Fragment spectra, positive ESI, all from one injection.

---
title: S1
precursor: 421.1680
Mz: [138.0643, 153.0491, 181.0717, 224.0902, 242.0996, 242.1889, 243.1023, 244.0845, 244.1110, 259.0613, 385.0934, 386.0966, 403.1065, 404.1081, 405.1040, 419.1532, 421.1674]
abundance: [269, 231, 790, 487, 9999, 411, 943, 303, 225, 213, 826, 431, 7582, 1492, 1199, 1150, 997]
Best ion formula, uncertain: C16H30NaO11+. A better scan would help confirm this. Retention 0.7 min.

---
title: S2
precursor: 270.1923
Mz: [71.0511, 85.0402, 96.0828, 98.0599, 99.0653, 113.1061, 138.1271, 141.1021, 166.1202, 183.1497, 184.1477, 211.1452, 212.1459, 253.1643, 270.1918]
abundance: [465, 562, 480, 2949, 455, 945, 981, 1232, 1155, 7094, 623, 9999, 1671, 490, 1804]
The ion is C12H24N5O2+. A better scan would help confirm this. Retention 0.9 min.

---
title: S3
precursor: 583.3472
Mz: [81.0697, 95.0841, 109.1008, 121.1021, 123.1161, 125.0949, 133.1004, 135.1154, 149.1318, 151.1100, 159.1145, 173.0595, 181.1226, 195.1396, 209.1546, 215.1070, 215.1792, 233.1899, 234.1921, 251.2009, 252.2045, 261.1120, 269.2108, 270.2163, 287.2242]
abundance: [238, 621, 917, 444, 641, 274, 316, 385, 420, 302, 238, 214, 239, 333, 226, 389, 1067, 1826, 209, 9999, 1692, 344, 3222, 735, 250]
Best ion formula, uncertain: C31H51O10+. Retention 5.2 min.
Peaks: 109.1008 = C8H13+; 123.1161 = C9H15+; 149.1318 = C11H17+; 215.1792 = C16H23+; 233.1899 = C16H25O+; 251.2009 = C16H27O2+; 269.2108 = C16H29O3+

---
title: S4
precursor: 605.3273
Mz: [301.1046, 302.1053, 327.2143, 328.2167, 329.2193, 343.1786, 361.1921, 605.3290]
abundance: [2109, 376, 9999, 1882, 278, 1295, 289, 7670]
Best ion formula, uncertain: C31H50NaO10+. Another ion of the same compound would help confirm this. Retention 5.2 min.
Peaks: 301.1046 = C15H18NaO5+; 327.2143 = C16H32NaO5+; 605.3290 = precursor

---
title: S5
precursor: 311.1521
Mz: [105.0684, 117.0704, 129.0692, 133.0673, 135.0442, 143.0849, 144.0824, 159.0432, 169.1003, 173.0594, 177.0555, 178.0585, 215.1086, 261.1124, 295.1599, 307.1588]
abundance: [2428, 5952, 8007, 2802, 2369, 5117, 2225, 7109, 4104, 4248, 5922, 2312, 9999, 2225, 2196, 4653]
By mass alone: 169.1003 C13H13+, 143.0849 C11H11+, 129.0692 C10H9+. No confident formula. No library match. Retention 5.2 min.

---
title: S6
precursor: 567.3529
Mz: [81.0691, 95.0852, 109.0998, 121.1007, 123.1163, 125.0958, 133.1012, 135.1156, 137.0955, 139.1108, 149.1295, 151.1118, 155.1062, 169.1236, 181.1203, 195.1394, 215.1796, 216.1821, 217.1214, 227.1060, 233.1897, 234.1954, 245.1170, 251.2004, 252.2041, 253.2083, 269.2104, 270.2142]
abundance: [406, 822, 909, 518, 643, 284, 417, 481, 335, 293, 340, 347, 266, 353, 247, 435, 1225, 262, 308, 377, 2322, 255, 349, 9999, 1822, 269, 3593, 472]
Best ion formula, uncertain: C31H51O9+. Retention 5.4 min.
Peaks: 81.0691 = C6H9+; 95.0852 = C7H11+; 121.1007 = C9H13+; 123.1163 = C9H15+; 133.1012 = C10H13+; 135.1156 = C10H15+; 215.1796 = C16H23+; 233.1897 = C16H25O+; 251.2004 = C16H27O2+; 269.2104 = C16H29O3+
Possible structures for C31H50O9 [M+H]+ (probability): CC1(CO)C2CC3(C(C=O)CCC13)C(OC(=O)CCCCCCCC(O)C(O)CCCCCCO)C=C2C(=O)O, p=18%; other, p=82%

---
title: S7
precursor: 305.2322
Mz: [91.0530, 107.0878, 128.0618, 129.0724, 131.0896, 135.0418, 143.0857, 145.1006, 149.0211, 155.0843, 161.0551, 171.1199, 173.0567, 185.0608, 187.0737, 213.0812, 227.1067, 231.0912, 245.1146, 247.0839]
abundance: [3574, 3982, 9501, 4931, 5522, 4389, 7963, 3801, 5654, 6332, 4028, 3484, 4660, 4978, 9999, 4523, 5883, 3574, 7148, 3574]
Best ion formula, uncertain: C16H33O5+. Another ion of the same compound would help confirm this. Some main peaks are unassigned, so the spectrum may be mixed. Retention 5.5 min.

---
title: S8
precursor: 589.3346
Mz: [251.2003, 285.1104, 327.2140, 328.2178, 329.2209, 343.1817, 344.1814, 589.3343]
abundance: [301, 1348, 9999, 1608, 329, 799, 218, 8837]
Tentatively CC1(CO)C2CC3(C(C=O)CCC13)C(OC(=O)CCCCCCCC(O)C(O)CCCCCCO)C=C2C(=O)O or a related isomer (C31H50O9, [M+Na]+). Retention 5.5 min.
Peaks: 285.1104 = C17H17O4+; 327.2140 = C16H32NaO5+; 589.3343 = precursor
Possible structures for C31H50O9 [M+Na]+ (probability): CC1(CO)C2CC3(C(C=O)CCC13)C(OC(=O)CCCCCCCC(O)C(O)CCCCCCO)C=C2C(=O)O, p=54%; other, p=46%

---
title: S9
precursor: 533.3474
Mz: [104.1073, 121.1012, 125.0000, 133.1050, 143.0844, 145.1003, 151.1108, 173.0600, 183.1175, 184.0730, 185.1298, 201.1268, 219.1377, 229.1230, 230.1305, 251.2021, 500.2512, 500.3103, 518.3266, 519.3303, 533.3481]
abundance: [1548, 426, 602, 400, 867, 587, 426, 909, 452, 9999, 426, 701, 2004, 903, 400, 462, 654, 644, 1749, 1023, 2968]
By mass alone: 145.1003 C11H13+, 104.1073 C5H14NO+. No confident formula. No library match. Retention 5.8 min.

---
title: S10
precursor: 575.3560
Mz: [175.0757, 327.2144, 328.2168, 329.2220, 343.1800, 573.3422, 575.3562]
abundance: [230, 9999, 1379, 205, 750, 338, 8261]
C31H52NaO8+; most likely C31H52O8 as [M+Na]+. No structure assigned. Another ion of the same compound would help confirm this. Retention 5.8 min.
Peaks: 327.2144 = C16H32NaO5+; 575.3562 = precursor

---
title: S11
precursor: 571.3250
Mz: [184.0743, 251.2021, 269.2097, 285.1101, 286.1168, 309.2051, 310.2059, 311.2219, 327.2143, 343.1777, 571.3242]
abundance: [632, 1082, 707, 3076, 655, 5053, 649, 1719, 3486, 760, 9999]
Best ion formula, uncertain: C31H48NaO8+. Another ion of the same compound would help confirm this. Retention 6.1 min.
Peaks: 269.2097 = C16H29O3+; 285.1101 = C15H18NaO4+; 286.1168 = C15H19NaO4+•; 309.2051 = C18H29O4+; 311.2219 = C18H31O4+; 327.2143 = C16H32NaO5+; 571.3242 = precursor

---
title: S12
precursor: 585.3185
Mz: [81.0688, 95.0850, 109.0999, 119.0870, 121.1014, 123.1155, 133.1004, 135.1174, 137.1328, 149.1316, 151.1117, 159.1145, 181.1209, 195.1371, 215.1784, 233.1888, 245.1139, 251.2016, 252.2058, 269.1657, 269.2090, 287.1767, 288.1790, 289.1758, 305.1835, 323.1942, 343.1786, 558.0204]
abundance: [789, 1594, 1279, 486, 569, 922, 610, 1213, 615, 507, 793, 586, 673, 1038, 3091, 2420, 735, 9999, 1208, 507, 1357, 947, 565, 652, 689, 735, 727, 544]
By mass alone: 151.1117 C10H15O+, 149.1316 C11H17+, 133.1004 C10H13+, 121.1014 C9H13+, 95.0850 C7H11+. No confident formula. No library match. Retention 6.2 min.

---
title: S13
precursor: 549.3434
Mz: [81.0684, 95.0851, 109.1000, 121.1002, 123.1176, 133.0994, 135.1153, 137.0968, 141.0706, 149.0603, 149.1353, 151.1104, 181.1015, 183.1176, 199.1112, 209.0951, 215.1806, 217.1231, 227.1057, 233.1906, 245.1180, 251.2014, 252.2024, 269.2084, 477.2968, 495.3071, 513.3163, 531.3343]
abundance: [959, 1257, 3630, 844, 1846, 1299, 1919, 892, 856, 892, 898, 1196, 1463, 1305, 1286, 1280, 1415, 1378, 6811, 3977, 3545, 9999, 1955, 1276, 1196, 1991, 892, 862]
By mass alone: 95.0851 C7H11+. No confident formula. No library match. Retention 6.3 min.

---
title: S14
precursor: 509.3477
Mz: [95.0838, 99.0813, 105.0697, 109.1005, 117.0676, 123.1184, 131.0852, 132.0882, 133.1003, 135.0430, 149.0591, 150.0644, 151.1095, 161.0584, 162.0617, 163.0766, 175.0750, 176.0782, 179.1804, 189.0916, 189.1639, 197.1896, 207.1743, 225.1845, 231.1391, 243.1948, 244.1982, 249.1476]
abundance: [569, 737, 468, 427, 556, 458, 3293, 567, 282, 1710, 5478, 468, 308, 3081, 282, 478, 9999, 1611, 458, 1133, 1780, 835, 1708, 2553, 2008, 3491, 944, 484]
Best ion formula, uncertain: C29H49O7+. Retention 6.5 min.
Peaks: 105.0697 = C8H9+; 109.1005 = C8H13+; 131.0852 = C10H11+; 135.0430 = C8H7O2+; 149.0591 = C9H9O2+; 161.0584 = C10H9O2+; 175.0750 = C11H11O2+; 189.1639 = C14H21+; 197.1896 = C13H25O+; 207.1743 = C14H23O+; 225.1845 = C14H25O2+; 243.1948 = C14H27O3+; 249.1476 = C15H21O3+

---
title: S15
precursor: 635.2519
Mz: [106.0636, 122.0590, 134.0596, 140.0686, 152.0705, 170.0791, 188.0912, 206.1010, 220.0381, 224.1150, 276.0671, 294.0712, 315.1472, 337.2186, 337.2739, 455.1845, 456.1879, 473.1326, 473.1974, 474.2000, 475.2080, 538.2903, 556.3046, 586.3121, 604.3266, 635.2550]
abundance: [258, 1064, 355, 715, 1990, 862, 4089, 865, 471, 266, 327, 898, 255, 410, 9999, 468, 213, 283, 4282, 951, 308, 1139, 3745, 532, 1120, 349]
Mass differences fit C6H10O5 to 473.1974. By mass alone: 152.0705 C8H10NO2+. No confident formula. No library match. Retention 6.6 min.

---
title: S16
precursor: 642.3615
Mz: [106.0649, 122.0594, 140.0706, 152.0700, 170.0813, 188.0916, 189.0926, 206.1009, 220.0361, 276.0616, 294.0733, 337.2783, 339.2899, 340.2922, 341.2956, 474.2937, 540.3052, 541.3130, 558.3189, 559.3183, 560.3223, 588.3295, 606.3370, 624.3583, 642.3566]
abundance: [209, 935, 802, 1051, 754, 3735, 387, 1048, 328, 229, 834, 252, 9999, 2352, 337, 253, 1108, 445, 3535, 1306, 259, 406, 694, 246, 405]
By mass alone: 170.0813 C8H12NO3+, 152.0700 C8H10NO2+, 140.0706 C7H10NO2+, 122.0594 C7H8NO+. No confident formula. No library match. Retention 7.0 min.

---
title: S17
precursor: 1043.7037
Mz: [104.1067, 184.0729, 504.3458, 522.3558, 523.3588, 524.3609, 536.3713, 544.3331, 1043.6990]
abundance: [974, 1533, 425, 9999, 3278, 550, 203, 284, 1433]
The ion is C52H105N2O14P2+. Some main peaks are unassigned, so the spectrum may be mixed. Retention 7.2 min.

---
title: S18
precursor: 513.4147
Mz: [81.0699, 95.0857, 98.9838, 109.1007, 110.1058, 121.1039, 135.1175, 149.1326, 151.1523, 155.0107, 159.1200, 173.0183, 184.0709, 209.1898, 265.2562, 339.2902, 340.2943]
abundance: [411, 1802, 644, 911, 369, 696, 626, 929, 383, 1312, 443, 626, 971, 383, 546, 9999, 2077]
By mass alone: 149.1326 C11H17+, 109.1007 C8H13+, 95.0857 C7H11+. No confident formula. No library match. Retention 7.3 min.

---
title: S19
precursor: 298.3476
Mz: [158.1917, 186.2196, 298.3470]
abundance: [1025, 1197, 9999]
The ion is C20H44N+. A better scan would help confirm this. Retention 7.4 min.

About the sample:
Source given for the study: food metagenome
MS platform: maXis
Sample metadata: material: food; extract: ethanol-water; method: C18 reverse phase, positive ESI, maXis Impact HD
Title: GFOP - Food - Plate1-26;28
Repository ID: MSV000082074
